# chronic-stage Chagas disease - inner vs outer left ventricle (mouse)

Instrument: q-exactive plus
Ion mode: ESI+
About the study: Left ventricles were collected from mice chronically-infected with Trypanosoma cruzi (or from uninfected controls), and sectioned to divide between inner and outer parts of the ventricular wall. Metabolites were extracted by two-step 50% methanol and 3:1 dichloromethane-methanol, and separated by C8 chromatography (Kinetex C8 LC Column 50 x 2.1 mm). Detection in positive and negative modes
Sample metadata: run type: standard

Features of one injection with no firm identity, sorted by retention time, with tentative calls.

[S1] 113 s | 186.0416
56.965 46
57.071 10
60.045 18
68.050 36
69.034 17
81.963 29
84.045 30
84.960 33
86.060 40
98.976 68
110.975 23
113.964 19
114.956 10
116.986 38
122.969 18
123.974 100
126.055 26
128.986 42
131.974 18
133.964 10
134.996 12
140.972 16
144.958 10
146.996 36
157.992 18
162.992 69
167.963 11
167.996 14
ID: Likely calcium adduct ion: CaC4H10N4O2+. Confidence 0.57.

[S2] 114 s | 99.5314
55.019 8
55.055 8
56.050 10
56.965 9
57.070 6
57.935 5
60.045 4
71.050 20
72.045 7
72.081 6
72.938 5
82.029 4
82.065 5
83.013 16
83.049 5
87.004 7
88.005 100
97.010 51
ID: No annotation.

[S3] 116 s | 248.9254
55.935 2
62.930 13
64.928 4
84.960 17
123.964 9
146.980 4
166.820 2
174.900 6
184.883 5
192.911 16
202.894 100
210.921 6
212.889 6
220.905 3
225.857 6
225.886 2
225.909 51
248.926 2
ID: Reads as inorganic or metal-containing ion. Confidence 0.80.

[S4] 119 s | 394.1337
60.045 27 C2H6NO+
79.055 18 C6H7+
81.034 16 C5H5O+
84.045 16 C4H6NO+
85.029 13 C4H5O2+
106.065 17 C7H8N+
121.028 16 C7H5O2+
122.060 22 C7H8NO+
123.044 16 C7H7O2+
134.060 19 C8H8NO+
136.039 20 C7H6NO2+
138.055 14 C7H8NO2+
150.055 44 C8H8NO2+
151.039 69 C8H7O3+
158.012 23
178.050 47 C9H8NO3+
179.034 100 C9H7O4+
182.044 26 C8H8NO4+
196.060 50 C9H10NO4+ (C6H14O7 lost)
197.045 15 C9H9O5+ (C6H15NO6 lost)
200.023 14
238.071 31
256.080 16
274.091 16
298.091 21
316.102 85
358.112 31
376.123 53 C15H22NO10+ (H2O lost)
ID: [M+H]+ of C15H23NO11; a weak lead is CC(=O)NC1C(O)CC(O)(C(=O)O)OC1C(OC(C)=O)C(O)COC(C)=O or something close to it. Confidence 0.51.
Candidates for C15H23NO11 [M+H]+, with the chance of each: CC(=O)NC1C(O)CC(O)(C(=O)O)OC1C(OC(C)=O)C(O)COC(C)=O: 0.37; CC(=O)NC1C(O)CC(O)(C(=O)O)OC1C(O)C(COC(C)=O)OC(C)=O: 0.14; CC(=O)NC(C(O)CC(=O)C(=O)O)C(O)C(OC(C)=O)C(O)COC(C)=O: 0.06; CC(=O)NC(C(O)CC(=O)C(=O)O)C(O)C(O)C(COC(C)=O)OC(C)=O: 0.04; none of these: 0.39

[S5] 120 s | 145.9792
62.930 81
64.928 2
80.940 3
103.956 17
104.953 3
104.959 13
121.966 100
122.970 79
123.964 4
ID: Reads as inorganic or metal-containing ion. Confidence 0.80.

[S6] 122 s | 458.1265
84.045 2
106.065 3
129.102 2
134.060 7 C8H8NO+
192.984 2
193.118 2
197.042 2
222.074 2
227.053 7 C8H12NaO6+
249.999 9
270.807 2
276.084 13 C12H15NNaO5+ (C5H10O7 lost)
277.068 9
292.009 7
294.094 4 C12H17NNaO6+ (C5H8O6 lost)
296.991 2
320.072 13
336.104 17 C13H20O10+•
337.089 16 C14H18NaO8+ (C3H7NO4 lost)
338.086 3
354.114 7
357.020 3
380.094 67
396.127 3
398.104 31
417.046 2
440.115 90
458.126 100 C17H25NNaO12+ (precursor)
ID: Ion C17H25NNaO12+, likely [M+Na]+ of C17H25NO12; structure open. Confidence 0.96.
Candidates for C17H25NO12 [M+Na]+, with the chance of each: CC(=O)NC1C(OC(C)=O)CC(O)(C(=O)O)OC1C(O)C(COC(C)=O)OC(C)=O: 0.11; CC(=O)NC1C(OC(C)=O)CC(O)(C(=O)O)OC1C(OC(C)=O)C(O)COC(C)=O: 0.07; CC(=O)NC1C(O)CC(O)(C(=O)O)OC1C(OC(C)=O)C(COC(C)=O)OC(C)=O: 0.06; none of these: 0.76

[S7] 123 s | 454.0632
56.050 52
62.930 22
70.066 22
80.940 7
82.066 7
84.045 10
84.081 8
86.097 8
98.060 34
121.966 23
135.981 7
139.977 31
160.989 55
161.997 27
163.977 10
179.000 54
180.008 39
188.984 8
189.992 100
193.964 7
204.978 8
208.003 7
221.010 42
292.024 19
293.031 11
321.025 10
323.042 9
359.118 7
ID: Low-mass fragments fit 98.060 C5H8NO+, 86.097 C5H12N+, 84.081 C5H10N+, 84.045 C4H6NO+, 70.066 C4H8N+, 56.050 C3H6N+.

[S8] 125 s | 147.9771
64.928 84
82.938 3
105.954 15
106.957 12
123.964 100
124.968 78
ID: Reads as inorganic or metal-containing ion. Confidence 0.80.

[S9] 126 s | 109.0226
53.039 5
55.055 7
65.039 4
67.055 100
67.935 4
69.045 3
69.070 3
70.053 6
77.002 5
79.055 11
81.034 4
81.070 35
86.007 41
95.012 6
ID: Unknown.

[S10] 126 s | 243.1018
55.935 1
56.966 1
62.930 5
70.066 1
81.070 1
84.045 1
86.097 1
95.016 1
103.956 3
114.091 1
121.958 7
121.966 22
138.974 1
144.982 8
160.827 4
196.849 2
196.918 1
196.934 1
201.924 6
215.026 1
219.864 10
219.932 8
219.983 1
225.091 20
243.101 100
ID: Mass differences fit H2O to 225.091. Low-mass fragments fit 86.097 C5H12N+.

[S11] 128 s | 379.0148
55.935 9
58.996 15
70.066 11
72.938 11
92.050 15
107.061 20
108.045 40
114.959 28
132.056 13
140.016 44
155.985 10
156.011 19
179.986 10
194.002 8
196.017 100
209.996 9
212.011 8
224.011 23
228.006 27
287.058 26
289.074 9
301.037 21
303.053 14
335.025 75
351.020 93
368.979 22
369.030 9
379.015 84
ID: Low-mass fragments fit 132.056 C7H6N3+, 108.045 C6H6NO+, 107.061 C6H7N2+, 92.050 C6H6N+, 70.066 C4H8N+. Formula candidates: C16H12ClN2O5S+ (score 0.10, explains 80%).

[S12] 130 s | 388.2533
70.066 3
84.081 3
87.044 5 C4H7O2+
89.060 100 C4H9O2+ (*CCOCCO)
106.053 15
131.974 4
133.086 54 C6H13O3+ (*CCOCCOCCO)
177.112 24 C8H17O4+ (*CCOCCOCCOCCO)
214.120 3
215.128 4
221.138 3
283.175 5 C12H27O7+ (*OCCOCCOCCOCCOCCOCCO)
327.200 3
371.226 43
ID: [M+NH4]+ of C16H34O9, probably Octaethylene glycol, OCCOCCOCCOCCOCCOCCOCCOCCO. Likely class: Organooxygen compounds. Confidence 0.90.
Candidates for C16H34O9 [M+NH4]+, with the chance of each: Octaethylene glycol, OCCOCCOCCOCCOCCOCCOCCOCCO: 0.90; none of these: 0.10

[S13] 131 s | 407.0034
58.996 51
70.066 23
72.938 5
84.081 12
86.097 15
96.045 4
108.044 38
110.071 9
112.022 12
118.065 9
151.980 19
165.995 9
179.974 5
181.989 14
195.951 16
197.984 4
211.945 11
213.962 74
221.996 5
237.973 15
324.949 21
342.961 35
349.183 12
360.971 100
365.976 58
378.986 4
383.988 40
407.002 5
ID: Reads as inorganic or metal-containing ion. Confidence 0.80.

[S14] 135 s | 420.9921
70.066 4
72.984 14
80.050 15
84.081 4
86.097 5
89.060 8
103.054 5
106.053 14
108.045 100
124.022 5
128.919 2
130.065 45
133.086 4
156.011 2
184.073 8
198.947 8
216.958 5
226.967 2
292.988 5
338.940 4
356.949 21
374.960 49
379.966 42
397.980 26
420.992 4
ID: Low-mass fragments fit 130.065 C9H8N+, 108.045 C6H6NO+, 89.060 C4H9O2+, 80.050 C5H6N+.

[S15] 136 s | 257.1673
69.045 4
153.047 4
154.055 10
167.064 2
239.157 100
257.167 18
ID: Best ion formula, uncertain: C13H25N2OS+.
